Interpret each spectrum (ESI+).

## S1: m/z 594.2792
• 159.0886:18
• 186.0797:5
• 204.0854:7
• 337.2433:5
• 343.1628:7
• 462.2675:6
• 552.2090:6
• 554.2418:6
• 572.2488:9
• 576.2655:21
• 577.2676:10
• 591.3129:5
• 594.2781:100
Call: Formula candidates: C28H46NNaO9P+, score 0.33. Neutral losses: H2O to 576.2655. RT = 278 s

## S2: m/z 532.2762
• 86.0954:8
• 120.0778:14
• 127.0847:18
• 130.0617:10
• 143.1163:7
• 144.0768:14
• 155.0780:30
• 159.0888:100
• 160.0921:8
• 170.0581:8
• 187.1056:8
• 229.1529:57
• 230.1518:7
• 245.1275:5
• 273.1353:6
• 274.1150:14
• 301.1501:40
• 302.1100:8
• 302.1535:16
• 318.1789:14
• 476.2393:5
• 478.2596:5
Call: C26H38N5O7+; most likely C26H37N5O7 as [M+H]+. No structure assigned. Likely class: Polypeptides. A better scan would help confirm this. RT = 226 s.
Peaks:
  86.0954 = C5H12N+
  127.0847 = C6H11N2O+
  143.1163 = C7H15N2O+
  155.0780 = C5H9N5O+•
  159.0888 = C10H11N2+
  170.0581 = C11H8NO+
  187.1056 = C8H15N2O3+
  229.1529 = C11H21N2O3+
  230.1518 = C15H20NO+
  245.1275 = C14H17N2O2+
  273.1353 = C19H17N2+
  274.1150 = C14H16N3O3+
  302.1100 = C15H16N3O4+
  318.1789 = C17H24N3O3+
  478.2596 = C23H36N5O6+ loss of C3H2O

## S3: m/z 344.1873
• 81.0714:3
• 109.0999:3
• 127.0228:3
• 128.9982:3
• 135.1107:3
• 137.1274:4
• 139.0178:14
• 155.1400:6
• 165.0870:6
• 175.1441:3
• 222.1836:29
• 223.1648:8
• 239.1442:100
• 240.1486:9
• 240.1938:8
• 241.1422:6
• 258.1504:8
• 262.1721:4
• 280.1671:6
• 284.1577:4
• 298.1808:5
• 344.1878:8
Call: Tentative composition C17H30NO4S+. RT = 303 s.
Peaks:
  222.1836 = C14H24NO+
  239.1442 = C14H23OS+
  240.1938 = C14H26NO2+
  241.1422 = C13H21O4+
  258.1504 = C13H24NO2S+ loss of C4H6O2
  298.1808 = C16H28NO2S+ loss of CH2O2
  344.1878 = precursor

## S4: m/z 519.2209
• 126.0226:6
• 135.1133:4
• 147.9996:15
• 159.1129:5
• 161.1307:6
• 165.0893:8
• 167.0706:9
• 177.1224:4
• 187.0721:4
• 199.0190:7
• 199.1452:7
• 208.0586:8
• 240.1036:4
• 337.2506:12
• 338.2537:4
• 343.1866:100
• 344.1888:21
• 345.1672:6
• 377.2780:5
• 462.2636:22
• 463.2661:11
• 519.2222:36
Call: C25H36NaO10+; most likely C25H36O10 as [M+Na]+. No structure assigned. RT = 280 s.
Ranked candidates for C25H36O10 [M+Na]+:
  alpha-CMBHC glucuronide, Cc1c(C)c2c(c(C)c1OC1OC(C(=O)O)C(O)C(O)C1O)CCC(C)(CCCC(C)C(=O)O)O2, p=8%
  Atractyligenin 2-glucuronide, C=C1C2CCC3C4(C)CC(OC5OC(C(=O)O)C(O)C(O)C5O)CC(C(=O)O)C4CCC3(C2)C1O, p=5%
  something else, p=87%
Peaks:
  161.1307 = C12H17+
  165.0893 = C10H13O2+
  177.1224 = C10H18NaO+
  199.0190 = C6H8NaO6+
  199.1452 = C15H19+
  345.1672 = C20H25O5+

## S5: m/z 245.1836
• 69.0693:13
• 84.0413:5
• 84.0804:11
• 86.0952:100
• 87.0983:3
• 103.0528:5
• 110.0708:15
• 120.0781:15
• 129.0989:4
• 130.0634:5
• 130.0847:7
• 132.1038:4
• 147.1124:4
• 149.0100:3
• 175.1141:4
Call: Likely H-Ile-Leu-OH, CCC(C)C(N)C(=O)NC(CC(C)C)C(=O)O or a close isomer (C12H24N2O3, [M+H]+). Likely class: Carboxylic acids and derivatives. RT = 147 s.
Ranked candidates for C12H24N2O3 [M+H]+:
  Leucylleucine, CC(C)CC(N)C(=O)NC(CC(C)C)C(=O)O, p=30%
  H-Leu-Ile-OH, CCC(C)C(NC(=O)C(N)CC(C)C)C(=O)O, p=8%
  H-Ile-Leu-OH, CCC(C)C(N)C(=O)NC(CC(C)C)C(=O)O, p=6%
  Isoleucylisoleucine, CCC(C)C(N)C(=O)NC(C(=O)O)C(C)CC, p=4%
  something else, p=52%
Peaks:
  69.0693 = C5H9+
  84.0804 = C5H10N+
  86.0952 = C5H12N+
  103.0528 = C8H7+
  130.0634 = C9H8N+
  130.0847 = C6H12NO2+
  147.1124 = C6H15N2O2+ loss of C6H10O

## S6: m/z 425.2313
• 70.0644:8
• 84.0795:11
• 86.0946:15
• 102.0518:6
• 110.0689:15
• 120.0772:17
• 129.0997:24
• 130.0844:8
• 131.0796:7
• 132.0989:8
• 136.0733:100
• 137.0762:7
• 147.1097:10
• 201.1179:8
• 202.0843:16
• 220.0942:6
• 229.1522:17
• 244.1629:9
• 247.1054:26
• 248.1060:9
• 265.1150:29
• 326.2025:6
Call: Fragments with one fitting formula: 131.0796 C5H11N2O2+, 86.0946 C5H12N+, 84.0795 C5H10N+, 70.0644 C4H8N+. RT = 167 s

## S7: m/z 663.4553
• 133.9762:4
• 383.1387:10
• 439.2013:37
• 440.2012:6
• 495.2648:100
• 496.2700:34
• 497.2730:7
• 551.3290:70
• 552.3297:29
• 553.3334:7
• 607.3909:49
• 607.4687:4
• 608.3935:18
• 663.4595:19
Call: [M+H]+ of C42H63O4P, probably Tris(2,4-di-tert-butylphenyl)phosphate, CC(C)(C)c1ccc(OP(=O)(Oc2ccc(C(C)(C)C)cc2C(C)(C)C)Oc2ccc(C(C)(C)C)cc2C(C)(C)C)c(C(C)(C)C)c1. RT = 685 s

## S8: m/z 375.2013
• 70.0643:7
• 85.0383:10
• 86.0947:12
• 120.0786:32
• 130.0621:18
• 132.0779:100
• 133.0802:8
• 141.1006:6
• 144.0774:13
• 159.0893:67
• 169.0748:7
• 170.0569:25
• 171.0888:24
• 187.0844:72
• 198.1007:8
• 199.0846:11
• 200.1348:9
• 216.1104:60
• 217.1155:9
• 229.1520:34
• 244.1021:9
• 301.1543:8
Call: [M+H]+ of C19H26N4O4; a weak lead is CCC(C)C(NC(=O)C(Cc1c[nH]c2ccccc12)NC(=O)CN)C(=O)O or something close to it. RT = 215 s.
Ranked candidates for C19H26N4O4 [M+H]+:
  CCC(C)C(NC(=O)C(Cc1c[nH]c2ccccc12)NC(=O)CN)C(=O)O, p=14%
  CC(C)CC(NC(=O)C(Cc1c[nH]c2ccccc12)NC(=O)CN)C(=O)O, p=14%
  something else, p=72%
Peaks:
  70.0643 = C4H8N+
  85.0383 = C3H5N2O+
  86.0947 = C5H12N+
  141.1006 = C7H13N2O+
  159.0893 = C10H11N2+
  169.0748 = C11H9N2+
  171.0888 = C11H11N2+
  187.0844 = C11H11N2O+
  198.1007 = C12H12N3+
  199.0846 = C12H11N2O+
  216.1104 = C12H14N3O+
  229.1520 = C11H21N2O3+

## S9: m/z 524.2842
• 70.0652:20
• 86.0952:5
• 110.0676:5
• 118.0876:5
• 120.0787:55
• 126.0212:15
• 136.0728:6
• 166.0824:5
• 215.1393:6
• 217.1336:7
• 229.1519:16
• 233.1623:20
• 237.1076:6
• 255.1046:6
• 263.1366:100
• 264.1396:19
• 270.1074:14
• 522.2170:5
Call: Fragments with one fitting formula: 86.0952 C5H12N+, 70.0652 C4H8N+. Commonly read as 70.0652 (proline immonium), though other structures fit. RT = 244 s

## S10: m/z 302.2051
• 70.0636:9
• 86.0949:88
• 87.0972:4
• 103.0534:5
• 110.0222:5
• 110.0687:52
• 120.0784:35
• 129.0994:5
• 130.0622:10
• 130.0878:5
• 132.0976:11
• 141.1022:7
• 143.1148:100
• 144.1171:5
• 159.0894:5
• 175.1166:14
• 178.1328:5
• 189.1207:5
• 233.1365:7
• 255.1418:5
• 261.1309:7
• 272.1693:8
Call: Tentative composition C14H28N3O4+. A better scan would help confirm this. RT = 185 s

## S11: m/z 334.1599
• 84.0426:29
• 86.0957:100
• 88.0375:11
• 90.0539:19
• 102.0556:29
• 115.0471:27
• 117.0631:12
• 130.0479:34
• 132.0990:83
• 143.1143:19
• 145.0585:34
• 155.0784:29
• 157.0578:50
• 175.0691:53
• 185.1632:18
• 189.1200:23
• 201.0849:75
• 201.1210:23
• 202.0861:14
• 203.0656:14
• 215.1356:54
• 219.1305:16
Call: C13H24N3O7+; most likely C13H23N3O7 as [M+H]+. No structure assigned. Likely class: Polypeptides. RT = 47 s.
Ranked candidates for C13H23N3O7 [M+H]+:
  Ser-Asp-Ile, CCC(C)C(NC(=O)C(CC(=O)O)NC(=O)C(N)CO)C(=O)O, p=8%
  Ser-Asp-Leu, CC(C)CC(NC(=O)C(CC(=O)O)NC(=O)C(N)CO)C(=O)O, p=4%
  something else, p=88%
Peaks:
  84.0426 = C4H6NO+
  86.0957 = C5H12N+
  88.0375 = C3H6NO2+
  90.0539 = C3H8NO2+
  130.0479 = C5H8NO3+
  145.0585 = C5H9N2O3+
  157.0578 = C6H9N2O3+
  175.0691 = C6H11N2O4+
  185.1632 = C10H21N2O+
  189.1200 = C8H17N2O3+
  201.0849 = C8H13N2O4+
  201.1210 = C9H17N2O3+
  203.0656 = C7H11N2O5+
  215.1356 = C10H19N2O3+
  219.1305 = C9H19N2O4+

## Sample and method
Organism: Mus musculus
Acquired on: impact
Sample: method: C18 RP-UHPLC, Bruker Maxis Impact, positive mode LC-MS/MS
Tags: GNPS, Metabolomics, mus musculus
